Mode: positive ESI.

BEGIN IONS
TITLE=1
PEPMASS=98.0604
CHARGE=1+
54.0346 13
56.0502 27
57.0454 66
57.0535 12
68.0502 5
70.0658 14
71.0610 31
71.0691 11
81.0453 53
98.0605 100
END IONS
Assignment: Losses from the precursor: CO to 70.0658, C2H2O to 56.0502. Low-mass fragments fit 70.0658 C4H8N+, 57.0454 C2H5N2+, 56.0502 C3H6N+. Retention 1156 s.

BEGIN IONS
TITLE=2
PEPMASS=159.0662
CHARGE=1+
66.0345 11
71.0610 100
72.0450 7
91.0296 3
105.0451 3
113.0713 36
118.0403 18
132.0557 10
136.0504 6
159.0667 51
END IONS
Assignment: Losses from the precursor: HCN to 132.0557. Ion C8H7N4+, likely [M+H]+ of C8H6N4; structure open. Retention 1161 s.

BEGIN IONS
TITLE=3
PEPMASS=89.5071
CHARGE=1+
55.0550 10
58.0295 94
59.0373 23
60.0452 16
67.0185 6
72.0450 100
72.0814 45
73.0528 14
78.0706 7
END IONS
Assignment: No annotation. Retention 1166 s.

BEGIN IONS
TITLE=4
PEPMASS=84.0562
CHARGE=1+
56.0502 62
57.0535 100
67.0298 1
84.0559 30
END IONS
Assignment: Ion C3H6N3+, likely [M+H]+ of C3H5N3; structure open. Retention 1165 s.

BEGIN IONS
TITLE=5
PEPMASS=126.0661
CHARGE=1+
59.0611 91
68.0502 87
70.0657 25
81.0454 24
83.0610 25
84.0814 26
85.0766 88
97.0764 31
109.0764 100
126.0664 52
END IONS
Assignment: Losses from the precursor: HNCO to 83.0610, CH3NO to 81.0454. Ion C5H8N3O+, likely [M+H]+ of C5H7N3O; structure open. Retention 1161 s.

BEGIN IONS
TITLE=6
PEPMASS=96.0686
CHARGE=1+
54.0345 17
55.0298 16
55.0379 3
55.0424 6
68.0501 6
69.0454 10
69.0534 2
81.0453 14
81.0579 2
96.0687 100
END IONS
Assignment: Low-mass fragments fit 81.0453 C4H5N2+, 55.0298 C2H3N2+, 54.0345 C3H4N+. Retention 1155 s.

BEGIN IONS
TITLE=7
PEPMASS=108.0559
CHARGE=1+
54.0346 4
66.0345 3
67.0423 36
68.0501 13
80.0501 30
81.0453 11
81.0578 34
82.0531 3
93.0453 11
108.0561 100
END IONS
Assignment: Losses from the precursor: HCN to 81.0453. Ion C5H6N3+, likely [M+H]+ of C5H5N3; structure open. Retention 1154 s.

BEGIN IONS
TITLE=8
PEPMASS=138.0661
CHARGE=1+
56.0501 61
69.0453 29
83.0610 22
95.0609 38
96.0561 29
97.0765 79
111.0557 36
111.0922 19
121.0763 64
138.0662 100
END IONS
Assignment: Losses from the precursor: HCN to 111.0557, C2H2O to 96.0561, HNCO to 95.0609. Composition C6H8N3O+; not identified further. Retention 1153 s.

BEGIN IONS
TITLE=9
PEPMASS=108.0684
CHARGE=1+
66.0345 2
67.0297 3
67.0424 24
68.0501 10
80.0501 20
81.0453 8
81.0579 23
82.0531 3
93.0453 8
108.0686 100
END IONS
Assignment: Losses from the precursor: HCN to 81.0579. Low-mass fragments fit 81.0453 C4H5N2+, 80.0501 C5H6N+, 68.0501 C4H6N+. Retention 1164 s.

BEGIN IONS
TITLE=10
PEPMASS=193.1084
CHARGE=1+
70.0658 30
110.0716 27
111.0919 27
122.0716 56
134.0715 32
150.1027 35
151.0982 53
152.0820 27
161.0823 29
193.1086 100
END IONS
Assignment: Losses from the precursor: CH4O to 161.0823, C2H2O to 151.0982, HNCO to 150.1027. Tentative composition C9H13N4O+. Retention 1157 s.

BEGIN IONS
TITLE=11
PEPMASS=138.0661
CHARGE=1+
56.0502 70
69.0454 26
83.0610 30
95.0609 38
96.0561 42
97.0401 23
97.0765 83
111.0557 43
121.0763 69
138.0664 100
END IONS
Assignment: Losses from the precursor: HCN to 111.0557, C2H2O to 96.0561, HNCO to 95.0609. Composition C6H8N3O+; not identified further. Retention 1167 s.

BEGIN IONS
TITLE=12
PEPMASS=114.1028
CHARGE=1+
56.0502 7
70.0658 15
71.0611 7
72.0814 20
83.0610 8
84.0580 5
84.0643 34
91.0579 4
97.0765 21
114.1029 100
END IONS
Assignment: Losses from the precursor: NH3 to 97.0765, CH5N to 83.0610. Composition C5H12N3+; not identified further. Retention 1162 s.

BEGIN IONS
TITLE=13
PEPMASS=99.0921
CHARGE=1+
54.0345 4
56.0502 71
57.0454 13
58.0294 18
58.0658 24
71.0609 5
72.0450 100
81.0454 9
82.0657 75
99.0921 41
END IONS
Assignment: Losses from the precursor: NH3 to 82.0657, C3H6 to 57.0454. Assigned ions: 82.0657 C5H8N+, 58.0658 C3H8N+, 57.0454 C2H5N2+, 56.0502 C3H6N+. Composition C5H11N2+; not identified further. Retention 1154 s.

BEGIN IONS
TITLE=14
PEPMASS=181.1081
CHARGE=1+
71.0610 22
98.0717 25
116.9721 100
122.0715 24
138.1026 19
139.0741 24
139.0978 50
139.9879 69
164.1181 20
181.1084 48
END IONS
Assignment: Losses from the precursor: C2H2O to 139.0978, HNCO to 138.1026. Composition C8H13N4O+; not identified further. This ion alone may not settle the call. Retention 1163 s.

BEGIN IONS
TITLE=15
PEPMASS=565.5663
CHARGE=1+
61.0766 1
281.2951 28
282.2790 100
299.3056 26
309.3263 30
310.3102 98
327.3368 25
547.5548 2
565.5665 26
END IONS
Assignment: Fragments: 310.3102 C20H40NO+, 282.2790 C18H36NO+. [M+H]+ of C36H72N2O2; probably N-[2-(hexadecanoylamino)ethyl]octadecanamide, CCCCCCCCCCCCCCCCCC(=O)NCCNC(=O)CCCCCCCCCCCCCCC or a near isomer. Likely class: Fatty Acyls. Retention 1155 s.
Structure candidates for C36H72N2O2 [M+H]+, most likely first: N-[2-(hexadecanoylamino)ethyl]octadecanamide, CCCCCCCCCCCCCCCCCC(=O)NCCNC(=O)CCCCCCCCCCCCCCC (0.73); not listed (0.27)

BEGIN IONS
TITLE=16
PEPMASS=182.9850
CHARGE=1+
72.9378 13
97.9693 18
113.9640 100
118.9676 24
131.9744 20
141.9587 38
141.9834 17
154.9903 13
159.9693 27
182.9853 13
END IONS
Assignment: Reads as iron adduct ion (FeC5H7N2O2+). Retention 1165 s.

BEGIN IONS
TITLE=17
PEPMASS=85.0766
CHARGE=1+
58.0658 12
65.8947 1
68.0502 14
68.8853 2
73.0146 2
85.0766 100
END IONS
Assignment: Losses from the precursor: NH3 to 68.0502, HCN to 58.0658. Low-mass fragments fit 68.0502 C4H6N+, 58.0658 C3H8N+. Formula candidates: C4H9N2+ 0.70. If right, neutral C4H8N2, [M+H]+. Retention 1162 s.

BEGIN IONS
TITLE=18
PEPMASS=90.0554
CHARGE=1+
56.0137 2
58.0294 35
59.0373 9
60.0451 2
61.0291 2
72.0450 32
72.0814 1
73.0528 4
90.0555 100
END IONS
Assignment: Losses from the precursor: H2O to 72.0450, CH4O to 58.0294. Main product ions: 72.0450 C3H6NO+, 61.0291 C2H5O2+, 58.0294 C2H4NO+. Ion C3H8NO2+, likely [M+H]+ of C3H7NO2; structure open. Retention 1161 s.
Structure candidates for C3H7NO2 [M+H]+, most likely first: Alanine, CC(N)C(=O)O (0.22); methoxyacetamide, COCC(N)=O (0.03); 2-aminocyclopropane-1,1-diol, NC1CC1(O)O (0.03); not listed (0.72)

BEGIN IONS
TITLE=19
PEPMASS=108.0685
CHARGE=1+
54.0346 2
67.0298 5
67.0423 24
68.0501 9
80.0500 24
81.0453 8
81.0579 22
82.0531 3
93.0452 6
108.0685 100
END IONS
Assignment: Losses from the precursor: HCN to 81.0579. Low-mass fragments fit 81.0453 C4H5N2+, 80.0500 C5H6N+, 68.0501 C4H6N+. Retention 1153 s.

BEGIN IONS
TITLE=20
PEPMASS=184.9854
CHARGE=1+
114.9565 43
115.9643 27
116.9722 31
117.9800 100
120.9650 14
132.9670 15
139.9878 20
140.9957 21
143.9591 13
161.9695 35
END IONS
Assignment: Reads as inorganic or metal-containing ion. Retention 1158 s.

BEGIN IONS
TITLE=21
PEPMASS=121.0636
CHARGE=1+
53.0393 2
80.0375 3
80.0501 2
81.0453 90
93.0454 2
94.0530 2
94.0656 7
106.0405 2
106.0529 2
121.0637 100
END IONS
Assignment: Low-mass fragments fit 81.0453 C4H5N2+. Retention 1165 s.

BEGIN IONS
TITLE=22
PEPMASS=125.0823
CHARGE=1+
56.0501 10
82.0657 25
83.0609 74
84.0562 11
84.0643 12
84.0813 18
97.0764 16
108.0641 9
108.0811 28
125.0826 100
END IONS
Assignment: Low-mass fragments fit 108.0811 C7H10N+, 83.0609 C4H7N2+, 82.0657 C5H8N+. Retention 1157 s.

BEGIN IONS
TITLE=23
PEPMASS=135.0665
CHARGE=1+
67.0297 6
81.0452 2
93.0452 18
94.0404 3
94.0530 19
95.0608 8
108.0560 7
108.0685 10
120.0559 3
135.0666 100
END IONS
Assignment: Losses from the precursor: HCN to 108.0560. Fragments: 95.0608 C5H7N2+, 93.0452 C5H5N2+. Ion C6H7N4+, likely [M+H]+ of C6H6N4; structure open. Retention 1166 s.

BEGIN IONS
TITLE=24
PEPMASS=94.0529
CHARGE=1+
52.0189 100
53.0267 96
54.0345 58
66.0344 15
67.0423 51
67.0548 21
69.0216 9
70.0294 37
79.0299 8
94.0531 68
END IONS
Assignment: Losses from the precursor: HCN to 67.0423. Low-mass fragments fit 66.0344 C4H4N+, 54.0345 C3H4N+, 52.0189 C3H2N+. Retention 1152 s.

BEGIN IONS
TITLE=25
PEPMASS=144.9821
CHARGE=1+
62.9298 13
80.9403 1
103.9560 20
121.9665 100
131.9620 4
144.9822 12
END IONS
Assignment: Reads as inorganic or metal-containing ion. Retention 1161 s.

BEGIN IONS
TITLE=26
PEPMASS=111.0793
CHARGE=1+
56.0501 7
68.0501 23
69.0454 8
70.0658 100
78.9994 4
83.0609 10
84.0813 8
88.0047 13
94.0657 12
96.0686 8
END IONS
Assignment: Low-mass fragments fit 83.0609 C4H7N2+, 70.0658 C4H8N+, 68.0501 C4H6N+. Retention 1153 s.

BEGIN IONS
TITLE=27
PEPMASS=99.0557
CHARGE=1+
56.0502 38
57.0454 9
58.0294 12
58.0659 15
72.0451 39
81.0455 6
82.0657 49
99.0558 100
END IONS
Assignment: Losses from the precursor: H2O to 81.0455, HCN to 72.0451, C2H2O to 57.0454, HNCO to 56.0502. Ion C4H7N2O+, likely [M+H]+ of C4H6N2O; structure open. Retention 1154 s.

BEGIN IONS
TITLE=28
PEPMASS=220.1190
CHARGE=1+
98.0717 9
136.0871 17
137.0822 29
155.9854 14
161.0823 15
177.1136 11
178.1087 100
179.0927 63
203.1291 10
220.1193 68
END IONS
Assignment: Losses from the precursor: C2H2O to 178.1087, HNCO to 177.1136. Fragments: 179.0927 C8H11N4O+, 178.1087 C8H12N5+, 137.0822 C6H9N4+, 136.0871 C7H10N3+. Tentative composition C10H14N5O+. Retention 1155 s.

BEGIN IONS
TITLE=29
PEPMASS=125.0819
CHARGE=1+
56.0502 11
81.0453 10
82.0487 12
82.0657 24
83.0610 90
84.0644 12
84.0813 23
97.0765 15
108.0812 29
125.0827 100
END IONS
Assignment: Low-mass fragments fit 97.0765 C5H9N2+, 83.0610 C4H7N2+, 82.0657 C5H8N+. Retention 1167 s.

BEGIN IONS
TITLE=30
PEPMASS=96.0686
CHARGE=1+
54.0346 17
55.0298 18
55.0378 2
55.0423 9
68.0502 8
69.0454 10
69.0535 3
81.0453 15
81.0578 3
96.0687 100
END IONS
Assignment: Low-mass fragments fit 81.0453 C4H5N2+, 55.0298 C2H3N2+, 54.0346 C3H4N+. Retention 1165 s.

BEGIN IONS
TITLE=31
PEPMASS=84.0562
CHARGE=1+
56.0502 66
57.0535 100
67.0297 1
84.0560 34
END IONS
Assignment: Ion C3H6N3+, likely [M+H]+ of C3H5N3; structure open. Retention 1154 s.

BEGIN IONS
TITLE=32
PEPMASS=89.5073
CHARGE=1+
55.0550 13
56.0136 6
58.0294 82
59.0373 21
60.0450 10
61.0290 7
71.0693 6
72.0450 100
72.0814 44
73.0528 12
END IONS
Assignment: No confident match or formula. Retention 1155 s.

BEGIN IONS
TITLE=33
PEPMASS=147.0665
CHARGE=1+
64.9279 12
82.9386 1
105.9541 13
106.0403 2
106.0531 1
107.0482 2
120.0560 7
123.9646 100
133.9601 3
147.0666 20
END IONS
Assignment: Composition C7H7N4+; not identified further. This scan alone may not settle the call. Much of the strong signal is not assigned to this ion. Retention 1160 s.

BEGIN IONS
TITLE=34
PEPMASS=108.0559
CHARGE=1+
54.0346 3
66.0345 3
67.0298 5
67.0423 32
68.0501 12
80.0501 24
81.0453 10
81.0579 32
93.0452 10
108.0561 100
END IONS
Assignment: Losses from the precursor: HCN to 81.0453. Ion C5H6N3+, likely [M+H]+ of C5H5N3; structure open. Retention 1165 s.

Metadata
Mass spectrometer: Q Exactive
Sample: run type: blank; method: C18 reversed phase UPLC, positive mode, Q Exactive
Study: Massive Cotton pos gutcontent faeces
